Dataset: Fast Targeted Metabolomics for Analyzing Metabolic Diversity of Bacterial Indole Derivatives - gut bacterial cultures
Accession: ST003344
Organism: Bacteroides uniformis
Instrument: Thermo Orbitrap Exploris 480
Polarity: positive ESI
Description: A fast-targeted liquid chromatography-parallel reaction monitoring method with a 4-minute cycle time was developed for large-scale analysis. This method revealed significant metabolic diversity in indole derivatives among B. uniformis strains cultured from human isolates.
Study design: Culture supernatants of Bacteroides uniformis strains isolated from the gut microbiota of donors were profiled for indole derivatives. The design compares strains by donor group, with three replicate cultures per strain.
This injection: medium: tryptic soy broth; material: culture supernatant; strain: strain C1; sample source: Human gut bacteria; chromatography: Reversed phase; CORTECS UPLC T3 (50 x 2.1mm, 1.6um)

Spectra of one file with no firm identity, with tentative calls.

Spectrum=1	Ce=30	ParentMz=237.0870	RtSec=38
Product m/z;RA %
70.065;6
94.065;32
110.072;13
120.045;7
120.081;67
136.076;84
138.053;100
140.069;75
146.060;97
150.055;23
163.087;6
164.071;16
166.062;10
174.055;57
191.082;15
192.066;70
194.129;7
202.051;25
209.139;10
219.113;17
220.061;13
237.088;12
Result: Assigned ions: 192.066 C10H10NO3+, 174.055 C10H8NO2+, 146.060 C9H8NO+, 136.076 C8H10NO+, 120.081 C8H10N+, 94.065 C6H8N+. Composition C11H13N2O4+; not identified further. Estimated probability 0.95.

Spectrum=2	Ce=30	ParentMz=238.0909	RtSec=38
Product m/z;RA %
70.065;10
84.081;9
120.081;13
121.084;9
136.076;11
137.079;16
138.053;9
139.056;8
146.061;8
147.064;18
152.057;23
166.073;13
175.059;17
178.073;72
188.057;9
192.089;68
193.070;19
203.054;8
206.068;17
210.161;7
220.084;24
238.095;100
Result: Fragment formulas: 220.084 C9H10N5O2+, 206.068 C8H8N5O2+, 192.089 C8H10N5O+, 178.073 C7H8N5O+, 166.073 C6H8N5O+, 152.057 C5H6N5O+. Ion C9H12N5O3+, likely [M+H]+ of C9H11N5O3; structure open. Estimated probability 0.74.
Structure candidates for C9H11N5O3 [M+H]+, most likely first: Sepiapterin, CC(O)C(=O)C1=Nc2c([nH]c(N)nc2=O)NC1: 0.19; Dyspropterin, CC(=O)C(=O)C1CNc2[nH]c(N)nc(=O)c2N1: 0.04; not listed: 0.77

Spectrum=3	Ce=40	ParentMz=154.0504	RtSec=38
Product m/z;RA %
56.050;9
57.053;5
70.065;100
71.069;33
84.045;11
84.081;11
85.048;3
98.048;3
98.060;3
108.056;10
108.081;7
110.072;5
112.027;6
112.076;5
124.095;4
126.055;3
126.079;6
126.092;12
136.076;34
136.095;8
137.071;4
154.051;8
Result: Ion formula probably C7H8NO3+. Estimated probability 0.74.
